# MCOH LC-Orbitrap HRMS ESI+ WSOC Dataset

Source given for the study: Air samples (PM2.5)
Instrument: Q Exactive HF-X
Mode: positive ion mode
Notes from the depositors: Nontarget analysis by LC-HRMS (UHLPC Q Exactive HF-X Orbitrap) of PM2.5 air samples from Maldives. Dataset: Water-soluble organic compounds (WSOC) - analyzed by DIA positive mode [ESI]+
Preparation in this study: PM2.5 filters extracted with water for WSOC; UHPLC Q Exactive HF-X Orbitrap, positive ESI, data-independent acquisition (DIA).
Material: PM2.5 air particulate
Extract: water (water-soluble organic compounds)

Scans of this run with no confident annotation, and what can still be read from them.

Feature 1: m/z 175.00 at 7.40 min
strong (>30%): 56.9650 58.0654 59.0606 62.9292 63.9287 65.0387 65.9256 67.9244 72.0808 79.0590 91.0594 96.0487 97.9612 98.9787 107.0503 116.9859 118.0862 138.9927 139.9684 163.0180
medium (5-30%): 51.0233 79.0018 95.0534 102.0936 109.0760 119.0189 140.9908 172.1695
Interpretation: Reads as inorganic or metal-containing ion. This scan alone may not settle the call.

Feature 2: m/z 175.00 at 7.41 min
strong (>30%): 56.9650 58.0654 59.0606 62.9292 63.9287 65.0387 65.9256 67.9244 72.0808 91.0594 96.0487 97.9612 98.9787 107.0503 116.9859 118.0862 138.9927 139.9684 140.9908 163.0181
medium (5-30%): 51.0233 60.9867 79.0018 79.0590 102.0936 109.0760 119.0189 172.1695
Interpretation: Reads as inorganic or metal-containing ion. This scan alone may not settle the call.

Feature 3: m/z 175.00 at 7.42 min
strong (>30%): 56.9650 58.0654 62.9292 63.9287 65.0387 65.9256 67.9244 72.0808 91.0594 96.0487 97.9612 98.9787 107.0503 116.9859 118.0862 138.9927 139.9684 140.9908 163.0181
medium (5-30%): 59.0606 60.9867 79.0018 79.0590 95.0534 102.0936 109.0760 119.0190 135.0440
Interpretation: Reads as inorganic or metal-containing ion. This scan alone may not settle the call.

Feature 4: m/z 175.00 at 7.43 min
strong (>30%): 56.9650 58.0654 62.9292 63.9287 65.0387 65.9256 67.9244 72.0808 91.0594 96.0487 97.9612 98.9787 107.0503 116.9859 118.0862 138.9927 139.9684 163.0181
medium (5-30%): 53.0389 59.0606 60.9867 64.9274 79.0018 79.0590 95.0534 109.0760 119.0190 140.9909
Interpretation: Reads as inorganic or metal-containing ion. This scan alone may not settle the call.

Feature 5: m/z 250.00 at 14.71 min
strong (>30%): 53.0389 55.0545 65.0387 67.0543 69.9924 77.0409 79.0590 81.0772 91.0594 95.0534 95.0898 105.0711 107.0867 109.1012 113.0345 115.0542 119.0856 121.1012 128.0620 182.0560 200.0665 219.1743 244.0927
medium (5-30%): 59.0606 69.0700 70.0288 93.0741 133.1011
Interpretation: Reads as siloxane background ion. This scan alone may not settle the call.

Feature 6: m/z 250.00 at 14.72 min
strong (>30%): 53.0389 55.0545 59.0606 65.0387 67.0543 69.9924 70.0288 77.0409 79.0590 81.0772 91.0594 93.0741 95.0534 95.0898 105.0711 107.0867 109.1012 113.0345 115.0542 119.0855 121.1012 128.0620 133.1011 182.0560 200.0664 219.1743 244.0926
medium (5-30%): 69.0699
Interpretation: Reads as siloxane background ion. This scan alone may not settle the call.

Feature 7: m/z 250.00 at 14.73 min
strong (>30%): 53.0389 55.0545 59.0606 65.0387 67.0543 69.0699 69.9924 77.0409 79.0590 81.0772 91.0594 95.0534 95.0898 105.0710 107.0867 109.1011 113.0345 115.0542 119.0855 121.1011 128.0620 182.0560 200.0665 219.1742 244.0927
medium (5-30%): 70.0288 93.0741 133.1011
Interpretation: Reads as siloxane background ion. This scan alone may not settle the call.

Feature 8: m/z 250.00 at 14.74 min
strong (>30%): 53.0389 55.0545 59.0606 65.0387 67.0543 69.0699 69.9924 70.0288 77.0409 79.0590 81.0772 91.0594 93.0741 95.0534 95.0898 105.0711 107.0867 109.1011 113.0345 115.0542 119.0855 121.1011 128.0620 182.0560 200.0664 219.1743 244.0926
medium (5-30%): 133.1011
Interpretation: Reads as siloxane background ion. This scan alone may not settle the call.

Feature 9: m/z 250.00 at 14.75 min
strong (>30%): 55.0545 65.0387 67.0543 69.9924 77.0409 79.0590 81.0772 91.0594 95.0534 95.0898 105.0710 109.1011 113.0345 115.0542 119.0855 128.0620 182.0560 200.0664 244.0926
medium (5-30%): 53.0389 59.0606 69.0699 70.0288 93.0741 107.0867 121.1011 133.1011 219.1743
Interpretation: Reads as siloxane background ion. This scan alone may not settle the call.

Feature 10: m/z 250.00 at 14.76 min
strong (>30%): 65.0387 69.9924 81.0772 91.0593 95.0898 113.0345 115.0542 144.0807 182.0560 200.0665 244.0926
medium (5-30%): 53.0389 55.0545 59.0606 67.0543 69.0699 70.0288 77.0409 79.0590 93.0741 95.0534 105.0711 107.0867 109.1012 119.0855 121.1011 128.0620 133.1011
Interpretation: Reads as siloxane background ion. This scan alone may not settle the call.

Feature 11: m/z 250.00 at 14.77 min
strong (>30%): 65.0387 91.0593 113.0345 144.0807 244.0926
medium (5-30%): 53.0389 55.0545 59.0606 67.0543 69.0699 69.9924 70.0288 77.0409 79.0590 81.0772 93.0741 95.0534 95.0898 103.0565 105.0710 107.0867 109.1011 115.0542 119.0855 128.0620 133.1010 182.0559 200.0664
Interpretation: Reads as siloxane background ion. This scan alone may not settle the call.

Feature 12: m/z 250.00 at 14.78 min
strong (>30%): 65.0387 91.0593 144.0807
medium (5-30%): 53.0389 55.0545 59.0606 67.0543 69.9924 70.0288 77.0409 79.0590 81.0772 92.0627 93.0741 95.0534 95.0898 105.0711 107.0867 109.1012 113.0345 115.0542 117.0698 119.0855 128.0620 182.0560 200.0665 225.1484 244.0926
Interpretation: Reads as siloxane background ion. This scan alone may not settle the call.

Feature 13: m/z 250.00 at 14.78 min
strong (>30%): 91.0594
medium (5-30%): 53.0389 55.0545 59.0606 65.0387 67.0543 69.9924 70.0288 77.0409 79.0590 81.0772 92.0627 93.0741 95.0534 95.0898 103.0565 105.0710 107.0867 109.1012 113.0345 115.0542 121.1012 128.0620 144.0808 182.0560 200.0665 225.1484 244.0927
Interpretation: Reads as siloxane background ion. This scan alone may not settle the call.

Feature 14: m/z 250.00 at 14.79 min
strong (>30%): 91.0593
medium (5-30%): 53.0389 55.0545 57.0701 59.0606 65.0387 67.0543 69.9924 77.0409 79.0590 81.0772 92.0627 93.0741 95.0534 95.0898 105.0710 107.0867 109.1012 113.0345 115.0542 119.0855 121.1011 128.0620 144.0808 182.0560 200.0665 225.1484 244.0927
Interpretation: Reads as siloxane background ion. This scan alone may not settle the call.

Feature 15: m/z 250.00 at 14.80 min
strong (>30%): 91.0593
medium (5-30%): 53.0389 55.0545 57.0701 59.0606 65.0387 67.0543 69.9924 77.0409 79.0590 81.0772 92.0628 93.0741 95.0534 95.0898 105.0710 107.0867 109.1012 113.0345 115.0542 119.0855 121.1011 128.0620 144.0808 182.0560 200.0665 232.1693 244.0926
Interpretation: Reads as siloxane background ion. This scan alone may not settle the call.

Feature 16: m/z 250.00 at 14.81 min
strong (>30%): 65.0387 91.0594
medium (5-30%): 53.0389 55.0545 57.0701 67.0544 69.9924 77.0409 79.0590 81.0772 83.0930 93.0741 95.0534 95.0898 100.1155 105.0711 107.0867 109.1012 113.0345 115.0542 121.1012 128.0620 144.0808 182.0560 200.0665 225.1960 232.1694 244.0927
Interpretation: Reads as siloxane background ion. This scan alone may not settle the call.

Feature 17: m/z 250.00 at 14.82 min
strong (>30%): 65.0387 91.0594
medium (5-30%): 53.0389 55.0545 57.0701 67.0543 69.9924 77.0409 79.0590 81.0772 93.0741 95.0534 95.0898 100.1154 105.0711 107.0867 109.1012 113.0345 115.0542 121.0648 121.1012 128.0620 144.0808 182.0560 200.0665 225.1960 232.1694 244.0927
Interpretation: Reads as siloxane background ion. This scan alone may not settle the call.

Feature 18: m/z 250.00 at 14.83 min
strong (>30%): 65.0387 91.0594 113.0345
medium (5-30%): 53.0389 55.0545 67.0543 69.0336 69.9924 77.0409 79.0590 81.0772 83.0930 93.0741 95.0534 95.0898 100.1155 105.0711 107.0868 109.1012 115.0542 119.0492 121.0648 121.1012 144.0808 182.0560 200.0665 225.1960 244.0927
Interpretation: Reads as siloxane background ion. This scan alone may not settle the call.

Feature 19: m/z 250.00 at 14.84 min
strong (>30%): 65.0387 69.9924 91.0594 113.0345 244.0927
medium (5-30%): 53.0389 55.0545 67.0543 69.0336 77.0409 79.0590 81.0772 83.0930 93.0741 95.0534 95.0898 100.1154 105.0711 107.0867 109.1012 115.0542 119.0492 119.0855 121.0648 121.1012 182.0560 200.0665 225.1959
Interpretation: Reads as siloxane background ion. This scan alone may not settle the call.
